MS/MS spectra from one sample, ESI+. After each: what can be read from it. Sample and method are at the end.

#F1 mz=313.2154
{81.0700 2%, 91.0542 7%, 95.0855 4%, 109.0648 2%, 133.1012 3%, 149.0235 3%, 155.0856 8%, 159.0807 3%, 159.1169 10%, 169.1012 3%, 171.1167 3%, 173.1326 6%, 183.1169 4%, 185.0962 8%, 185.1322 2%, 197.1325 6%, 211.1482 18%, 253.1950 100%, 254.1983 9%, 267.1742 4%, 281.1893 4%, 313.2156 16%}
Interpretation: Tentatively COC(=O)C1(C)CCCC2(C)c3ccc(C(C)C)cc3C(O)CC12 or a related isomer (C21H30O3, [M+H-H2O]+). Class: Prenol lipids. Confidence 0.51. It comes off at 4.6 min.
Assigned peaks: 313.2156 C21H29O2+ precursor; 281.1893 C20H25O+; 253.1950 C19H25+; 211.1482 C16H19+; 197.1325 C15H17+; 185.0962 C13H13O+; 173.1326 C13H17+; 155.0856 C12H11+; 95.0855 C7H11+; 91.0542 C7H7+
Structure candidates for C21H30O3 [M+H-H2O]+, most likely first: COC(=O)C1(C)CCCC2(C)c3ccc(C(C)C)cc3C(O)CC12 28%; none of these 72%

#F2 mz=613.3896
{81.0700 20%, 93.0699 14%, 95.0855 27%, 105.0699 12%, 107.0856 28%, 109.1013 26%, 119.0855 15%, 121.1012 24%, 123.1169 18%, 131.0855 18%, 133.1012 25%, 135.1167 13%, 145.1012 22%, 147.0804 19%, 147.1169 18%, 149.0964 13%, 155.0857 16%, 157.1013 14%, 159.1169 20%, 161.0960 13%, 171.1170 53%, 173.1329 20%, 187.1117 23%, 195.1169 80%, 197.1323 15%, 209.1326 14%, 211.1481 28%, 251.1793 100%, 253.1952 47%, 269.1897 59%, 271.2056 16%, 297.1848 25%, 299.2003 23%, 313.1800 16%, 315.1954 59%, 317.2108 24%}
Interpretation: Tentative formulas, best first: C40H53O5+, score 0.50; C28H57N2O12+, score 0.11. Low-mass fragments fit 173.1329 C13H17+, 171.1170 C13H15+, 157.1013 C12H13+, 155.0857 C12H11+, 149.0964 C10H13O+, 135.1167 C10H15+, 123.1169 C9H15+, 119.0855 C9H11+, 109.1013 C8H13+, 107.0856 C8H11+, 105.0699 C8H9+, 95.0855 C7H11+, 93.0699 C7H9+, 81.0700 C6H9+. It comes off at 4.6 min.

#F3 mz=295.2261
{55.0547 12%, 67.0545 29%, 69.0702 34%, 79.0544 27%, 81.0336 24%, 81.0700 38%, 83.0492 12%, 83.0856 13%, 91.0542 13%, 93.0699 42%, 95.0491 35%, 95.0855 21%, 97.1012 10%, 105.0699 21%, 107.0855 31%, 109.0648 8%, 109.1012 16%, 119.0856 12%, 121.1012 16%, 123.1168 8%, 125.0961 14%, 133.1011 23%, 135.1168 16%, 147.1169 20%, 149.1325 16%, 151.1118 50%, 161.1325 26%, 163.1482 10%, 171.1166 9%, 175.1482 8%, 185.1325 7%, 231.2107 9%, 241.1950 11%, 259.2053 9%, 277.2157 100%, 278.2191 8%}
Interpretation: Tentatively the lipid FA 18:3;O (C18H30O3, [M+H]+). Confidence 0.56. It comes off at 4.6 min.
Assigned peaks: 277.2157 C18H29O2+; 259.2053 C18H27O+; 241.1950 C18H25+; 231.2107 C17H27+; 175.1482 C13H19+; 163.1482 C12H19+; 161.1325 C12H17+; 151.1118 C10H15O+; 149.1325 C11H17+; 135.1168 C10H15+; 125.0961 C8H13O+; 123.1168 C9H15+; 119.0856 C9H11+; 109.1012 C8H13+; 109.0648 C7H9O+; 107.0855 C8H11+; 105.0699 C8H9+; 97.1012 C7H13+; 95.0855 C7H11+; 95.0491 C6H7O+; 93.0699 C7H9+; 91.0542 C7H7+; 83.0856 C6H11+; 83.0492 C5H7O+; 81.0700 C6H9+; 81.0336 C5H5O+; 79.0544 C6H7+; 69.0702 C5H9+; 67.0545 C5H7+; 55.0547 C4H7+

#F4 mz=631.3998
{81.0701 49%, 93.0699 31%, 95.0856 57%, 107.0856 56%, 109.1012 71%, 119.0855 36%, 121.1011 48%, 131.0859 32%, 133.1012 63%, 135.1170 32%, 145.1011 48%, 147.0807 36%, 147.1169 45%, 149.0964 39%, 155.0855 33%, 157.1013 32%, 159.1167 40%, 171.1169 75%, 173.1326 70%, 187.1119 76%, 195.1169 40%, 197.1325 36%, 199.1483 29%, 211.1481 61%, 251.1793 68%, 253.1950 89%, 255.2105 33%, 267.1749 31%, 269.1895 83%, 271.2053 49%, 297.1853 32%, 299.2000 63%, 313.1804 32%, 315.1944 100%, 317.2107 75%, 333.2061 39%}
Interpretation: Ion formula probably C38H56NaO6+. Another ion of the same compound would help confirm this. Confidence 0.51. It comes off at 4.6 min.
Assigned peaks: 333.2061 C20H29O4+; 317.2107 C20H29O3+; 313.1804 C20H25O3+; 299.2000 C20H27O2+; 297.1853 C20H25O2+; 271.2053 C19H27O+; 269.1895 C19H25O+; 267.1749 C19H23O+; 255.2105 C19H27+; 253.1950 C19H25+; 251.1793 C19H23+; 211.1481 C16H19+; 199.1483 C15H19+; 197.1325 C15H17+; 195.1169 C15H15+; 187.1119 C13H15O+; 173.1326 C13H17+; 171.1169 C13H15+; 157.1013 C12H13+; 155.0855 C12H11+; 149.0964 C10H13O+; 147.0807 C10H11O+; 135.1170 C10H15+; 119.0855 C9H11+; 109.1012 C8H13+; 107.0856 C8H11+; 95.0856 C7H11+; 93.0699 C7H9+; 81.0701 C6H9+

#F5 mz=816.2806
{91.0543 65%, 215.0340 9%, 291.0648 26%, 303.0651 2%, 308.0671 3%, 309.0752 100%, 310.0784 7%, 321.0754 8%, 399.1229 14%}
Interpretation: Ion formula probably C50H42NO10+. Confidence 0.67. It comes off at 4.7 min.
Assigned peaks: 399.1229 C25H19O5+; 321.0754 C19H13O5+; 309.0752 C18H13O5+; 291.0648 C18H11O4+; 215.0340 C12H7O4+; 91.0543 C7H7+
Structure candidates for C50H38O10 [M+NH4]+, most likely first: O=C(Cc1ccccc1)Oc1c(OC(=O)Cc2ccccc2)c(-c2ccc(O)cc2)c(OC(=O)Cc2ccccc2)c(OC(=O)Cc2ccccc2)c1-c1ccc(O)cc1 45%; none of these 55%

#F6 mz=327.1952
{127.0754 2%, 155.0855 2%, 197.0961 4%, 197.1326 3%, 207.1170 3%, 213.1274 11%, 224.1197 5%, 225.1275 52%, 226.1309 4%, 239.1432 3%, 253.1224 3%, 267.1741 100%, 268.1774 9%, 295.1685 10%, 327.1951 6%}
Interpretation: Ion C21H27O3+, likely [M+H]+ of C21H26O3; structure open. Class: Prenol lipids. Confidence 0.73. It comes off at 4.6 min.
Assigned peaks: 327.1951 C21H27O3+ precursor; 295.1685 C20H23O2+; 267.1741 C19H23O+; 225.1275 C16H17O+; 213.1274 C15H17O+
Structure candidates, most likely first: COC(=O)C1(C)CCCC2(C)C1=CC(=O)c1cc(C(C)C)ccc12 as [M+H]+ 44%; COC(=O)C1(C)CCCC2(C)c3ccc(C(C)C)cc3C(=O)C(O)C12 as [M+H-H2O]+ 16%; none of these 40%

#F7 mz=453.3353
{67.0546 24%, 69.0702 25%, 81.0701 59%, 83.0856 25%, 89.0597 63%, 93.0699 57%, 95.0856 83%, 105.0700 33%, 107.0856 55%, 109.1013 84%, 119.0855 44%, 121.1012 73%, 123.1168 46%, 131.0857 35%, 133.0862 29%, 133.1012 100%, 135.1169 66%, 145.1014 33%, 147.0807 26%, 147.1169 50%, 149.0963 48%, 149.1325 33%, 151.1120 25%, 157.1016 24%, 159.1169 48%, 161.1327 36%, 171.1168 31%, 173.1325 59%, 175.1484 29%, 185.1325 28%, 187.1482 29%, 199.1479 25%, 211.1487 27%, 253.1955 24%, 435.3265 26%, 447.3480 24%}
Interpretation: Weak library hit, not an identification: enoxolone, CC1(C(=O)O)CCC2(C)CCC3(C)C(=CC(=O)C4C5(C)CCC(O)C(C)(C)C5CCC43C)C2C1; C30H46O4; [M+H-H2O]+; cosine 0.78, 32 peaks. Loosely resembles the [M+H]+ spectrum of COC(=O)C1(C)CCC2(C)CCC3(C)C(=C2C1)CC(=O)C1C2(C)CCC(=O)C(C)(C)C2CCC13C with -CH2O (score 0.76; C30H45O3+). Losses from the precursor: H2O to 435.3265. Low-mass fragments fit 173.1325 C13H17+, 171.1168 C13H15+, 161.1327 C12H17+, 157.1016 C12H13+, 151.1120 C10H15O+, 149.1325 C11H17+, 149.0963 C10H13O+, 135.1169 C10H15+, 123.1168 C9H15+, 119.0855 C9H11+, 109.1013 C8H13+, 107.0856 C8H11+, 105.0700 C8H9+, 95.0856 C7H11+, 93.0699 C7H9+, 89.0597 C4H9O2+, 83.0856 C6H11+, 81.0701 C6H9+, 69.0702 C5H9+, 67.0546 C5H7+. It comes off at 4.7 min.

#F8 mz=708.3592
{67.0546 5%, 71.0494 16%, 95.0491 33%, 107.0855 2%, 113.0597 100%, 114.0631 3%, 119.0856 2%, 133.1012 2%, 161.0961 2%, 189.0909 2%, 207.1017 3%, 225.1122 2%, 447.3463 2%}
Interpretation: Tentative formulas, best first: C36H54NO13+, score 0.56. Top candidate: [M+NH4]+ of C36H50O13. If C36H54NO13+: fragment formulas: 113.0597 C6H9O2+, 95.0491 C6H7O+, 71.0494 C4H7O+, 67.0546 C5H7+. It comes off at 4.6 min.

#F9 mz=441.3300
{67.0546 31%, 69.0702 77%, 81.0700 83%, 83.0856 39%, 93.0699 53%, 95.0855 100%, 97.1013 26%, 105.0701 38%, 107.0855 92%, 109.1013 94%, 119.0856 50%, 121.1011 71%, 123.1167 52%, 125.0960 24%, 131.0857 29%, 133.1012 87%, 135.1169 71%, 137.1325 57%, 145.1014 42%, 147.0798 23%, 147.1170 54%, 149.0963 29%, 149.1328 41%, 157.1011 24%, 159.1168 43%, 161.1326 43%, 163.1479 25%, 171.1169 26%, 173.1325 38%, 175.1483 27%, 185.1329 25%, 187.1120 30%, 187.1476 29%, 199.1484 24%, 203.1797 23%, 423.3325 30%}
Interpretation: Tentative formulas, best first: C24H45N2O5+, score 0.21. Low-mass fragments fit 173.1325 C13H17+, 171.1169 C13H15+, 163.1479 C12H19+, 161.1326 C12H17+, 157.1011 C12H13+, 149.1328 C11H17+, 149.0963 C10H13O+, 137.1325 C10H17+, 135.1169 C10H15+, 123.1167 C9H15+, 119.0856 C9H11+, 109.1013 C8H13+, 107.0855 C8H11+, 105.0701 C8H9+, 97.1013 C7H13+, 95.0855 C7H11+, 93.0699 C7H9+, 83.0856 C6H11+, 81.0700 C6H9+, 69.0702 C5H9+, 67.0546 C5H7+. It comes off at 4.6 min.

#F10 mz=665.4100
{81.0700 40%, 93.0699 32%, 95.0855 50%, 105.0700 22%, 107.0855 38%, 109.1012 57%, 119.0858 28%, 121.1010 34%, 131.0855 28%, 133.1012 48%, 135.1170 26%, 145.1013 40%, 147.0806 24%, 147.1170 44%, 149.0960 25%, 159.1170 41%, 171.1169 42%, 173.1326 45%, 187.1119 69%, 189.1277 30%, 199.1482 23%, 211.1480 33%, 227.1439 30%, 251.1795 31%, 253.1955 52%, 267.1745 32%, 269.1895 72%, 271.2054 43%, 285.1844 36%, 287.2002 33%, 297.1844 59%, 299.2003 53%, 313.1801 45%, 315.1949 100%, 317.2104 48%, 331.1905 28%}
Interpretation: Tentative formulas, best first: C33H61O13+, score 0.59. Top candidate: [M+H]+ of C33H60O13. If C33H61O13+: fragment formulas: 331.1905 C20H27O4+, 317.2104 C20H29O3+, 315.1949 C20H27O3+, 313.1801 C20H25O3+, 299.2003 C20H27O2+, 297.1844 C20H25O2+, 287.2002 C19H27O2+, 285.1844 C19H25O2+, 271.2054 C19H27O+, 269.1895 C19H25O+, 267.1745 C19H23O+, 253.1955 C19H25+, 251.1795 C19H23+, 227.1439 C16H19O+, 211.1480 C16H19+, 199.1482 C15H19+, 189.1277 C13H17O+, 187.1119 C13H15O+, 173.1326 C13H17+, 171.1169 C13H15+, 149.0960 C10H13O+, 147.0806 C10H11O+, 135.1170 C10H15+, 119.0858 C9H11+, 109.1012 C8H13+, 107.0855 C8H11+, 105.0700 C8H9+, 95.0855 C7H11+, 93.0699 C7H9+, 81.0700 C6H9+. It comes off at 4.5 min.

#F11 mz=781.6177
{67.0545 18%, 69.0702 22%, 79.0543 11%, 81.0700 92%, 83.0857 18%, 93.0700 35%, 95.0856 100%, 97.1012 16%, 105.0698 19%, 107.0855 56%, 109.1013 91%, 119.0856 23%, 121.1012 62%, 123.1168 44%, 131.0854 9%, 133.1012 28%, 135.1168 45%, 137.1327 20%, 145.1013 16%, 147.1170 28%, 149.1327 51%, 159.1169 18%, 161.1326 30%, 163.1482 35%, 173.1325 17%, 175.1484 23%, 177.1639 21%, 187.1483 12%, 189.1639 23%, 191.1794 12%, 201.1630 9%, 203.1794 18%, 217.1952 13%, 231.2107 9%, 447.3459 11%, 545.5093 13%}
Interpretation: Low-mass fragments fit 173.1325 C13H17+, 163.1482 C12H19+, 161.1326 C12H17+, 149.1327 C11H17+, 137.1327 C10H17+, 135.1168 C10H15+, 123.1168 C9H15+, 119.0856 C9H11+, 109.1013 C8H13+, 107.0855 C8H11+, 105.0698 C8H9+, 97.1012 C7H13+, 95.0856 C7H11+, 93.0700 C7H9+, 83.0857 C6H11+, 81.0700 C6H9+, 79.0543 C6H7+, 69.0702 C5H9+, 67.0545 C5H7+. It comes off at 4.6 min.

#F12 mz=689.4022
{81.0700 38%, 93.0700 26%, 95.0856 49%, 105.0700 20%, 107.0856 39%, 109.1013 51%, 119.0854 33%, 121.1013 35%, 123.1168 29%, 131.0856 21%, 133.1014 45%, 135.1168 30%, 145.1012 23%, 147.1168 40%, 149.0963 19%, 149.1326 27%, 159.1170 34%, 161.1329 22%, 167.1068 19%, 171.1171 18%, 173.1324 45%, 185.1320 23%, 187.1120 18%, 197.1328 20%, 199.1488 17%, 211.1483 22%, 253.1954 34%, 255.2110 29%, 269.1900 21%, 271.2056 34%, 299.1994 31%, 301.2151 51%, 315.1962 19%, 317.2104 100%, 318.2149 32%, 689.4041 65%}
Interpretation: Tentative formulas, best first: C42H57O8+, score 0.21. Low-mass fragments fit 173.1324 C13H17+, 171.1171 C13H15+, 161.1329 C12H17+, 149.1326 C11H17+, 149.0963 C10H13O+, 135.1168 C10H15+, 123.1168 C9H15+, 119.0854 C9H11+, 109.1013 C8H13+, 107.0856 C8H11+, 105.0700 C8H9+, 95.0856 C7H11+, 93.0700 C7H9+, 81.0700 C6H9+. It comes off at 4.5 min.

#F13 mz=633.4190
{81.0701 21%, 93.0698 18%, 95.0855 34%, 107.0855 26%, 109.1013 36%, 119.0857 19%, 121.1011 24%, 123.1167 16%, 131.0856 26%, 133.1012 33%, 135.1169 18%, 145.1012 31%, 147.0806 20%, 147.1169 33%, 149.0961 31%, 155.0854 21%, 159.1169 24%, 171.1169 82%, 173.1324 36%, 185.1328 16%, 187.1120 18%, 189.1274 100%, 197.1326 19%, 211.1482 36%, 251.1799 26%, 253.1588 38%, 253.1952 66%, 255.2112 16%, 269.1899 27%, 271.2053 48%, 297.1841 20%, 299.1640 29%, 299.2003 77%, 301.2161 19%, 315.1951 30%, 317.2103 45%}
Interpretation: Ion formula probably C40H57O6+. Confidence 0.63. It comes off at 4.6 min.
Assigned peaks: 317.2103 C20H29O3+; 315.1951 C20H27O3+; 301.2161 C20H29O2+; 299.2003 C20H27O2+; 299.1640 C19H23O3+; 297.1841 C20H25O2+; 271.2053 C19H27O+; 269.1899 C19H25O+; 255.2112 C19H27+; 253.1952 C19H25+; 253.1588 C18H21O+; 251.1799 C19H23+; 211.1482 C16H19+; 197.1326 C15H17+; 189.1274 C13H17O+; 187.1120 C13H15O+; 185.1328 C14H17+; 173.1324 C13H17+; 171.1169 C13H15+; 155.0854 C12H11+; 149.0961 C10H13O+; 147.0806 C10H11O+; 135.1169 C10H15+; 123.1167 C9H15+; 119.0857 C9H11+; 109.1013 C8H13+; 107.0855 C8H11+; 95.0855 C7H11+; 93.0698 C7H9+; 81.0701 C6H9+

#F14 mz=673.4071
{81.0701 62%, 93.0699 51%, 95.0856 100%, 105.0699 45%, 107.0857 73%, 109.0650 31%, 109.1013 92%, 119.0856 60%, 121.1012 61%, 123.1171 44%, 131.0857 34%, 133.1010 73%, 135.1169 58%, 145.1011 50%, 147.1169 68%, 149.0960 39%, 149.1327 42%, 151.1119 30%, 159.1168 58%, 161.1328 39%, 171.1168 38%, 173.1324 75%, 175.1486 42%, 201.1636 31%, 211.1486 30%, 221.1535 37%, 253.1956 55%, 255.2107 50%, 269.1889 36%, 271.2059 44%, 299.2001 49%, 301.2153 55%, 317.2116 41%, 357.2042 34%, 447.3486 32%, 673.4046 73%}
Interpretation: Ion C40H58NaO7+, likely [M+Na]+ of C40H58O7; structure open. Another ion of the same compound would help confirm this. Confidence 0.86. It comes off at 4.7 min.
Assigned peaks: 673.4046 C40H58NaO7+ precursor; 447.3486 C28H47O4+; 357.2042 C20H30NaO4+; 317.2116 C20H29O3+; 299.2001 C20H27O2+; 271.2059 C19H27O+; 255.2107 C19H27+; 253.1956 C19H25+; 221.1535 C14H21O2+; 211.1486 C16H19+; 201.1636 C15H21+; 175.1486 C13H19+; 173.1324 C13H17+; 171.1168 C13H15+; 161.1328 C12H17+; 151.1119 C10H15O+; 149.1327 C11H17+; 149.0960 C10H13O+; 135.1169 C10H15+; 123.1171 C9H15+; 119.0856 C9H11+; 109.1013 C8H13+; 109.0650 C7H9O+; 107.0857 C8H11+; 105.0699 C8H9+; 95.0856 C7H11+; 93.0699 C7H9+; 81.0701 C6H9+

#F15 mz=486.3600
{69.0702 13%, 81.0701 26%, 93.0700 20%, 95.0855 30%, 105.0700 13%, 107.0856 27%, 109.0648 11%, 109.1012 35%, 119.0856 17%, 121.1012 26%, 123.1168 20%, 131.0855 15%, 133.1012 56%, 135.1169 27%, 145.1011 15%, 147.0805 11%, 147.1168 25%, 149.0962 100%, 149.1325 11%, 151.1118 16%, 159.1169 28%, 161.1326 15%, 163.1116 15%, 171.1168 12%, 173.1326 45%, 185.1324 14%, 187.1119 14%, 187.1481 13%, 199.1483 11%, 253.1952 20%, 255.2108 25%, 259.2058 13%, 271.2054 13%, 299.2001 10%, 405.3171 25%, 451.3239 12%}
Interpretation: Ion formula probably C30H48NO4+. Another ion of the same compound would help confirm this. Confidence 0.53. It comes off at 4.6 min.
Assigned peaks: 405.3171 C29H41O+; 299.2001 C20H27O2+; 271.2054 C19H27O+; 259.2058 C18H27O+; 255.2108 C19H27+; 253.1952 C19H25+; 199.1483 C15H19+; 187.1481 C14H19+; 187.1119 C13H15O+; 185.1324 C14H17+; 173.1326 C13H17+; 171.1168 C13H15+; 163.1116 C11H15O+; 161.1326 C12H17+; 151.1118 C10H15O+; 149.1325 C11H17+; 149.0962 C10H13O+; 147.0805 C10H11O+; 135.1169 C10H15+; 123.1168 C9H15+; 119.0856 C9H11+; 109.1012 C8H13+; 109.0648 C7H9O+; 107.0856 C8H11+; 105.0700 C8H9+; 95.0855 C7H11+; 93.0700 C7H9+; 81.0701 C6H9+; 69.0702 C5H9+

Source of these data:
Source given for the study: environmental samples
MS platform: Q Exactive
Study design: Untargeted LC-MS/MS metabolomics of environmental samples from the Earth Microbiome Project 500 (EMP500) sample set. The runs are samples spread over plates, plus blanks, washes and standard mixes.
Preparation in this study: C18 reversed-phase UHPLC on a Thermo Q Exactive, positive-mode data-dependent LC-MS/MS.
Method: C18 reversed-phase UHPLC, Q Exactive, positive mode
Title: EMP 500 Metabolomics
Keywords: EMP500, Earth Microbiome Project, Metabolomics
